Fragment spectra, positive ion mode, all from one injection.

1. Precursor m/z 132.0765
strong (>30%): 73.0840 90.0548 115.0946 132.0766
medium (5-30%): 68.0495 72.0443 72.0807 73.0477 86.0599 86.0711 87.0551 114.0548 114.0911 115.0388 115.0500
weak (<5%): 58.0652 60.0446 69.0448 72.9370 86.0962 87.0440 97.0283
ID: Ion formula C4H10N3O2+; adduct and structure open. RT = 137 s

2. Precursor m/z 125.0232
strong (>30%): 79.0177 [C5H3O+ loss of CH2O2] 96.0680 97.0283 [C5H5O2+ loss of CO] 97.0759 125.0232 [C6H5O3+ precursor]
medium (5-30%): 51.0232 [C4H3+ loss of C2H2O3] 53.0388 [C4H5+ loss of C2O3] 69.0335 [C4H5O+ loss of C2O2] 79.0540 97.0656
weak (<5%): 55.0181 56.0498 69.0698 81.0333 83.0126 84.0442 107.0488
ID: Likely formula C6H4O3 ([M+H]+, ion C6H5O3+). RT = 141 s.
Possible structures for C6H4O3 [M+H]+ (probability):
2,5-Furandicarboxaldehyde, O=Cc1ccc(C=O)o1 6%
6-oxopyran-3-carbaldehyde, O=Cc1ccc(=O)oc1 4%
2-(5-oxofuran-2-ylidene)acetaldehyde, O=CC=C1C=CC(=O)O1 4%
7,8-dioxabicyclo[4.2.0]octa-1,3,5-trien-2-ol, Oc1cccc2ooc12 3%
none of these 83%

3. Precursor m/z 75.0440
strong (>30%): 57.0338 [C3H5O+ loss of H2O] 75.0440 [C3H7O2+ precursor]
medium (5-30%): 55.0544 55.9347 56.9425 62.9899 72.9369
weak (<5%): 56.9649 57.0613 57.9351 68.6234 70.8737 70.9309
ID: Likely formula C3H6O2 ([M+H]+, ion C3H7O2+). RT = 147 s.
Possible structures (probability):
Hydroxyacetone, CC(=O)CO as [M+H]+ 35%
propionate, CCC(=O)O as [M+H]+ 13%
Reuterin, O=CCCO as [M+H]+ 7%
Glycerol, OCC(O)CO as [M+H-H2O]+ 4%
2-methyloxiran-2-ol, CC1(O)CO1 as [M+H]+ 4%
none of these 37%

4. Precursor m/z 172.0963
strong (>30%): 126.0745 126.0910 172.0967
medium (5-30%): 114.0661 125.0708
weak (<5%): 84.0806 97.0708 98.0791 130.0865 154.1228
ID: Likely formula C8H13NO3 ([M+H]+, ion C8H14NO3+). RT = 138 s

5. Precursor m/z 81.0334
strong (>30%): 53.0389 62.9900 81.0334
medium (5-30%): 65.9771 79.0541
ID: Ion formula probably C5H5O+. RT = 143 s

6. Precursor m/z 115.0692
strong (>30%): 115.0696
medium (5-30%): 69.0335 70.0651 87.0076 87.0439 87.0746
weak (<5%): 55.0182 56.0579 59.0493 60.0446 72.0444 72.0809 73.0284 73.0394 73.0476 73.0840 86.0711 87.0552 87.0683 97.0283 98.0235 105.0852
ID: Ion formula C4H8N3O+; adduct and structure open. What was isolated is the M+1 isotope of that ion. RT = 139 s

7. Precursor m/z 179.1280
strong (>30%): 84.0807 [C5H10N+ loss of C4H5N3] 179.1284 [C9H15N4+ precursor]
medium (5-30%): 60.0810 [C3H10N+] 67.0543 [C5H7+] 70.0650 [C4H8N+] 85.0646 92.0781 116.9745 132.9693 142.0862 150.9800 152.0705 169.0967 170.1231
weak (<5%): 59.0493 85.0839 95.0491 105.0696 124.0756 141.1023 148.1136 161.0596
ID: Ion formula probably C9H15N4+. The call may need more than this one scan. RT = 141 s

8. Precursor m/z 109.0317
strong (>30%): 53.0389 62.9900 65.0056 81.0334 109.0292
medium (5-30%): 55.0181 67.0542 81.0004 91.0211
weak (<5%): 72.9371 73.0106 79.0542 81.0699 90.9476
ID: Precursor loses C2H6O to 62.9900. Formula: undetermined. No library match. RT = 141 s

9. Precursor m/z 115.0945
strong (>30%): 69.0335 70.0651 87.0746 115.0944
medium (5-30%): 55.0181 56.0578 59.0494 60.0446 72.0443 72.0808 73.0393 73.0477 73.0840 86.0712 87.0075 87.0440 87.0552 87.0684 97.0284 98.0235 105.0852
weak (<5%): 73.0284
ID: Ion formula probably C6H12NO+. What was isolated is the M+1 isotope of that ion. RT = 138 s

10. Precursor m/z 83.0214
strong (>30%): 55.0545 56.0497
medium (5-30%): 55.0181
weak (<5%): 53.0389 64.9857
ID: Ion formula probably CH4N2NaO+. RT = 148 s

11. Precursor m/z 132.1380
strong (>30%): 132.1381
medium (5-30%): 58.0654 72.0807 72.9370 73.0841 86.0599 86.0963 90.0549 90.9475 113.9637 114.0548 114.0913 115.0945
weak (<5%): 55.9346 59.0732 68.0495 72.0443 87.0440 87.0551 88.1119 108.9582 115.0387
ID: Likely formula C7H17NO ([M+H]+, ion C7H18NO+). RT = 144 s

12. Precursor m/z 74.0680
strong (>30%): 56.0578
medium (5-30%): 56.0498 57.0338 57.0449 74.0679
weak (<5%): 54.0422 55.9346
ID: Ion formula C4H9O+; adduct and structure open. What was isolated is the M+1 isotope of that ion. RT = 147 s

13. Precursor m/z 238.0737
strong (>30%): 77.0055 [C2H5OS+] 94.0320 [C2H8NOS+]
medium (5-30%): 76.0215 [C2H6NS+] 84.0807 [C5H10N+] 130.0860 [C6H12NO2+] 238.0731 [C8H16NO5S+ precursor]
weak (<5%): 60.0811 145.0494 202.0174 202.0518 220.0634 221.0103 226.0647 228.0611 230.0957
ID: Likely formula C8H15NO5S ([M+H]+, ion C8H16NO5S+). A better scan would help confirm this. RT = 148 s

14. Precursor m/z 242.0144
strong (>30%): 78.9669 [CH3S2+] 120.0112 [C3H6NO2S+] 152.9672 [C3H5O3S2+ loss of C3H7NO2] 224.9880 [C6H9O5S2+ loss of NH3] 242.0145 [C6H12NO5S2+ precursor]
medium (5-30%): 73.0283 [C3H5O2+] 74.0058 [C2H4NS+] 74.9898 [C2H3OS+] 90.9669 [C2H3S2+] 106.9618 [C2H3OS2+] 124.9724 [C2H5O2S2+] 134.9566 [C3H3O2S2+] 196.0094 [C5H10NO3S2+ loss of CH2O2]
weak (<5%): 59.0494 109.0759
ID: Likely 3-Mercaptolactate-cysteine disulfide, NC(CSSCC(O)C(=O)O)C(=O)O (C6H11NO5S2, [M+H]+). Likely class: Carboxylic acids and derivatives. RT = 145 s.
Possible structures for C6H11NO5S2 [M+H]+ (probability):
3-Mercaptolactate-cysteine disulfide, NC(CSSCC(O)C(=O)O)C(=O)O 75%
none of these 25%

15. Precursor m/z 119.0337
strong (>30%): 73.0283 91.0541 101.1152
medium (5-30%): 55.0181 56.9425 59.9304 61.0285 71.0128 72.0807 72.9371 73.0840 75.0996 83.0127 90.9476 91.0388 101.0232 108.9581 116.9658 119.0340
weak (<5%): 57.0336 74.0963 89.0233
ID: Ion formula C4H7O4+; adduct and structure open. A better scan would help confirm this. RT = 146 s

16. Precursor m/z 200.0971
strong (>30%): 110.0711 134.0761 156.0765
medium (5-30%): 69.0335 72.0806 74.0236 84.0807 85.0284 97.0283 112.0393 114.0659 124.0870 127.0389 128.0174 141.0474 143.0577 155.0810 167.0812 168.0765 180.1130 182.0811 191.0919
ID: Fragments with one fitting formula: 124.0870 C6H10N3+, 110.0711 C5H8N3+. Formula: undetermined. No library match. RT = 139 s

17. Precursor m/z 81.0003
strong (>30%): 53.0389 62.9901 [CH3OS+ loss of H2O] 81.0004 [CH5O2S+ precursor]
medium (5-30%): 79.0542
weak (<5%): 65.9771
ID: Tentatively methanesulfinic acid, CS(=O)O or a related isomer (CH4O2S, [M+H]+). RT = 144 s.
Possible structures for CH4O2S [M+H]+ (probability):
methanesulfinic acid, CS(=O)O 41%
none of these 59%

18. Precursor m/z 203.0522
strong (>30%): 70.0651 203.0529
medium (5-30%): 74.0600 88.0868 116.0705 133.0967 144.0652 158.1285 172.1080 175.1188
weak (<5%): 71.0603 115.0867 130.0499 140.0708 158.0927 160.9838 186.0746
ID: Formula: undetermined. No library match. RT = 145 s

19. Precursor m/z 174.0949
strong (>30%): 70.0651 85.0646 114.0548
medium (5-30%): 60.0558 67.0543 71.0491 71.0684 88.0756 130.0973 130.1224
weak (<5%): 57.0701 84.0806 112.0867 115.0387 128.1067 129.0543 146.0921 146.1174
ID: Fragments with one fitting formula: 88.0756 C4H10NO+, 85.0646 C5H9O+, 71.0491 C4H7O+, 70.0651 C4H8N+, 67.0543 C5H7+. Formula: undetermined. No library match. RT = 141 s

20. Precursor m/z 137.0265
strong (>30%): 57.0337 [C3H5O+ loss of CH4O2S] 81.0004 [CH5O2S+ loss of C3H4O] 137.0265 [C4H9O3S+ precursor]
medium (5-30%): 62.9900 [CH3OS+ loss of C3H6O2] 75.0440 [C3H7O2+ loss of CH2OS] 78.9847 [CH3O2S+ loss of C3H6O] 81.0698 95.0853
weak (<5%): 57.0701 65.0056 [CH5OS+ loss of C3H4O2] 67.0543 90.9476 95.0159 [C2H7O2S+ loss of C2H2O] 109.1011
ID: Likely formula C4H8O3S ([M+H]+, ion C4H9O3S+). Likely class: Sulfonyls. RT = 142 s

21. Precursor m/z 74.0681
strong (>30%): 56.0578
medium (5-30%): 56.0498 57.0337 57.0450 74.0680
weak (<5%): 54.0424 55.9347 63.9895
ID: Ion formula C4H9O+; adduct and structure open. What was isolated is the M+1 isotope of that ion. RT = 136 s

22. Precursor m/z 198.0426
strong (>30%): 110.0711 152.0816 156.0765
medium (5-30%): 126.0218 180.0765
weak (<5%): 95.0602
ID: Fragments with one fitting formula: 110.0711 C5H8N3+. Formula: undetermined. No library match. RT = 138 s

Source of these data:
Organism: Homo sapiens
Sample metadata: material: urine; treatment: nonsmokers; method: LC-MS/MS positive, data-dependent MS2 setting IE2
Project: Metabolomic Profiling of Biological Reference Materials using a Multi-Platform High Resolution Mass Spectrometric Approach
